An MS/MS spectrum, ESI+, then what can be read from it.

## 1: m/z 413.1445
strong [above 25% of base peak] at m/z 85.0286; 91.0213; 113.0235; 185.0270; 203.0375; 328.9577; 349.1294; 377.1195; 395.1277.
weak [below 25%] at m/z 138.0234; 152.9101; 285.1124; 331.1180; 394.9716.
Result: Mass differences fit CH2O2 + H2O to 349.1294. Composition C19H25O10+; not identified further. A better scan would help confirm this. RT = 4.5 min

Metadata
Source given for the study: environmental samples
Instrument: Q-Exactive
Preparation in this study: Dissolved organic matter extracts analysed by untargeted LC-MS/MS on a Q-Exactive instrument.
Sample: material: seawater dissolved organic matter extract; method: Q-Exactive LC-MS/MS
Study: DOM Scripps Pier - 02162016
Accession: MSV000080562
